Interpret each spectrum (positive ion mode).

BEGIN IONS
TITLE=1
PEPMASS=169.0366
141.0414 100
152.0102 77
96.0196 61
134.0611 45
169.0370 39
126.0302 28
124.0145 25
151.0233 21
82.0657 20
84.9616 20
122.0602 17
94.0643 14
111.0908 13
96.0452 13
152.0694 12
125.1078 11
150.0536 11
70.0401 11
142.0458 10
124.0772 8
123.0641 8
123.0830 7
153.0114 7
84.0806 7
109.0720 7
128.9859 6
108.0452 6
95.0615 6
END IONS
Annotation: Losses from the precursor: NH3 to 152.0102, CO to 141.0414, HNCO to 126.0302, CH3NO to 124.0145. Assigned ions: 141.0414 C4H5N4O2+, 126.0302 C4H4N3O2+, 96.0196 C3H2N3O+. [M+H]+ of C5H4N4O3; best candidate, uncertain: Uric acid, O=c1[nH]c(=O)c2[nH]c(O)nc2[nH]1. Class: Imidazopyrimidines. Estimated probability 0.55. Retention 0.3 min.
Chance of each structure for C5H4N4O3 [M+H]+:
  Uric acid, O=c1[nH]c(=O)c2[nH]c(O)nc2[nH]1, p=0.55
  2,4-dihydro-1H-pyrazolo[4,3-d]pyrimidine-3,5,7-trione, O=c1[nH]c(=O)c2[nH][nH]c(=O)c2[nH]1, p=0.09
  7-hydroxy-3,9-dihydropurine-2,8-dione, O=c1ncc2c([nH]1)[nH]c(=O)n2O, p=0.06
  3-hydroxy-7,9-dihydropurine-2,8-dione, O=c1[nH]c2cnc(=O)n(O)c2[nH]1, p=0.05
  5-amino-3,6-dihydro-[1,3]oxazolo[4,5-d]pyrimidine-2,7-dione, Nc1nc2[nH]c(=O)oc2c(=O)[nH]1, p=0.04
  none of these, p=0.21

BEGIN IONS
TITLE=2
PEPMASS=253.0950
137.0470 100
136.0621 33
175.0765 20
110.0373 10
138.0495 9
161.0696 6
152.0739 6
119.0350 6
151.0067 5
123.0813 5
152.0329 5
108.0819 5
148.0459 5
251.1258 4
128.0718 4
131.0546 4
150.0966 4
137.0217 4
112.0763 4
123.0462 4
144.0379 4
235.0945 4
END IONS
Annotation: Candidate ion formulas, none certain: C10H13N4O4+ 0.08. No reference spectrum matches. Retention 0.5 min.

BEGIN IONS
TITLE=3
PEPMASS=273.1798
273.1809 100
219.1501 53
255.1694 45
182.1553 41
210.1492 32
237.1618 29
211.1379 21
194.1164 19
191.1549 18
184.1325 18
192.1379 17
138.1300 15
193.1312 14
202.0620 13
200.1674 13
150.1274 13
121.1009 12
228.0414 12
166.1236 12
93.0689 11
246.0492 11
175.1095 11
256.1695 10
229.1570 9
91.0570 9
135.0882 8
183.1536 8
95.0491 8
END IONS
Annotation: Losses from the precursor: H2O to 255.1694. Peaks explained: 237.1618 C13H21N2O2+, 219.1501 C13H19N2O+, 210.1492 C12H20NO2+, 191.1549 C12H19N2+, 182.1553 C11H20NO+, 150.1274 C10H16N+. Tentative composition C13H25N2O4+. Estimated probability 0.74. Retention 2.9 min.

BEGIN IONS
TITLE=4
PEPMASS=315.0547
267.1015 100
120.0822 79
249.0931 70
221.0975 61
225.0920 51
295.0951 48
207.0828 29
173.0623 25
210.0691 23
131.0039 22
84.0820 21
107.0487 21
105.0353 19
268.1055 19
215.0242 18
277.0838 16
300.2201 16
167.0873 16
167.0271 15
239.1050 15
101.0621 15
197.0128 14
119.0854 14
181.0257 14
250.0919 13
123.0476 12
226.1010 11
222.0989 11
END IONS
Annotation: Fragments with one fitting formula: 84.0820 C5H10N+. Commonly read as 84.0820 (lysine or pipecolate immonium), though other structures fit. No formula scored well. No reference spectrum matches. Retention 3.3 min.

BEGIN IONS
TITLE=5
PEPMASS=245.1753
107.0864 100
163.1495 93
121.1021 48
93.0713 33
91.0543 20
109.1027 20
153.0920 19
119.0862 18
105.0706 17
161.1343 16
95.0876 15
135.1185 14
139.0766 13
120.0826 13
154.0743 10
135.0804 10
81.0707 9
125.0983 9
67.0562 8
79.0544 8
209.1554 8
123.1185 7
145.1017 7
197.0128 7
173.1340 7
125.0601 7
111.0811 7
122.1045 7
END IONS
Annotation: Candidate ion formulas, none certain: C13H25O4+ 0.75. The first would be C13H24O4 as [M+H]+. Assuming C13H25O4+: main product ions: 163.1495 C12H19+, 107.0864 C8H11+. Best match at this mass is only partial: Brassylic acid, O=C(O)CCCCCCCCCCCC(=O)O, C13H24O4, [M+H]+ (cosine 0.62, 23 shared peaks). Retention 3.3 min.

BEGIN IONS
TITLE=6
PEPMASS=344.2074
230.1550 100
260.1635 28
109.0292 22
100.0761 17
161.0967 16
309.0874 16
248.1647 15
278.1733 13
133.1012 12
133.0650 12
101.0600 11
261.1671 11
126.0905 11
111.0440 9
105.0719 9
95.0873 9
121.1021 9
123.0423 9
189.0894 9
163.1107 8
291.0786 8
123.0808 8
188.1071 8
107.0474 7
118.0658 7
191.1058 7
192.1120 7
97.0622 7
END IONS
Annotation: Candidate ion formulas, none certain: C17H30NO6+ 0.82. The first would be C17H29NO6 as [M+H]+. Assuming C17H30NO6+: assigned ions: 230.1550 C15H20NO+, 109.0292 C6H5O2+. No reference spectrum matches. Retention 3.8 min.

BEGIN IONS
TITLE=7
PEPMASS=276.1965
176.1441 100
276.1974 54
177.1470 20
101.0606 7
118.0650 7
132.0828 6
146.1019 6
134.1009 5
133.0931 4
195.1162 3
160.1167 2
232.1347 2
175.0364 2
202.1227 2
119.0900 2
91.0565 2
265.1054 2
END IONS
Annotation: Ion C17H26NO2+, likely [M+H]+ of C17H25NO2; structure open. This scan alone may not settle the call. Estimated probability 0.76. Retention 3.9 min.

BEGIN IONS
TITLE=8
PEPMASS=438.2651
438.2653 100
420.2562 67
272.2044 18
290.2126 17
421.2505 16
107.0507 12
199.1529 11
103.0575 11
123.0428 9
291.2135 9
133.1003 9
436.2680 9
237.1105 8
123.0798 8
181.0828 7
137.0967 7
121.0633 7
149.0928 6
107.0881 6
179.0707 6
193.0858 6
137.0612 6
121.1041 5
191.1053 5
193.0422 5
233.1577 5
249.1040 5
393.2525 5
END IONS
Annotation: Losses from the precursor: H2O to 420.2562. Peaks explained: 420.2562 C27H34NO3+, 291.2135 C22H27+, 290.2126 C18H28NO2+, 179.0707 C10H11O3+, 137.0967 C9H13O+, 107.0507 C7H7O+. Tentative composition C27H36NO4+. Retention 5.0 min.

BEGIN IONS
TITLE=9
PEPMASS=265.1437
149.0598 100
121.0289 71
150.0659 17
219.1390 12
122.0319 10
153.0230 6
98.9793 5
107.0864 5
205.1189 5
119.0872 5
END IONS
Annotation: Losses from the precursor: CH2O2 to 219.1390. Candidate ion formulas, none certain: C15H21O4+ 0.90. Assuming C15H21O4+: fragment formulas: 219.1390 C14H19O2+, 149.0598 C9H9O2+, 121.0289 C7H5O2+, 107.0864 C8H11+. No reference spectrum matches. Retention 5.1 min.

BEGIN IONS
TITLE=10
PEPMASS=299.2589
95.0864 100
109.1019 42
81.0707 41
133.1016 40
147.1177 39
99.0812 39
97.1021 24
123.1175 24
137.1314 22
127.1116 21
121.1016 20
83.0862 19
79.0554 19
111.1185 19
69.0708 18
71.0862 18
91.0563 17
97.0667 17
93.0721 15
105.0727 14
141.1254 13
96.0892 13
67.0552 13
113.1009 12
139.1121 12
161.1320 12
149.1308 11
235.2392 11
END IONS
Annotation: Main product ions: 109.1019 C8H13+, 95.0864 C7H11+, 81.0707 C6H9+. A weak lead: FA 16:1;O ethyl ester, C18H34O3, [M+H]+. Estimated probability 0.55. Retention 7.1 min.

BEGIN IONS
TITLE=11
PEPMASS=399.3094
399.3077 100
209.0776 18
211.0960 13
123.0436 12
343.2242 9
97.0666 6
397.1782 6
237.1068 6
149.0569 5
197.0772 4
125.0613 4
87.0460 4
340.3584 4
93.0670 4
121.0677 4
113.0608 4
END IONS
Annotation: Fragments with one fitting formula: 125.0613 C7H9O2+, 113.0608 C6H9O2+. No formula scored well. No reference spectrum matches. Retention 7.5 min.

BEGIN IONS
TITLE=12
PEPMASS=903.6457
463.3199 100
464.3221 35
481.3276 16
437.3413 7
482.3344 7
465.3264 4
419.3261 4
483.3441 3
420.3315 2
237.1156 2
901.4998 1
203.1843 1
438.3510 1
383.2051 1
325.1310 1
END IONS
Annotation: Tentative composition C58H88NaO6+. Estimated probability 0.60. Retention 7.7 min.

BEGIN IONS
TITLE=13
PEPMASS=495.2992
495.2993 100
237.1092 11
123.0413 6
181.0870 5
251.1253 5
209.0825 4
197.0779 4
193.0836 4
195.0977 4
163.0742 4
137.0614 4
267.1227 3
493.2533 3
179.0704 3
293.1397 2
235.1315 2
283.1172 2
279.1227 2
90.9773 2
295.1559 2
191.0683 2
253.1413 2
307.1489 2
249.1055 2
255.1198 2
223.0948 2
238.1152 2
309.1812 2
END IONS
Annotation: Fragments with one fitting formula: 137.0614 C8H9O2+. No formula scored well. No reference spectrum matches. Retention 9.1 min.

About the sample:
Species: Ceratotherium simum simum
Acquired on: maXis
Study design: Untargeted metabolomics of fecal extracts from southern white rhinoceros sampled as numbered animals and wells.
Method: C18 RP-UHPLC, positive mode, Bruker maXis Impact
Extract: methanol
Material: feces
Title: SD Zoo - TheWilds - Maxis
Accession: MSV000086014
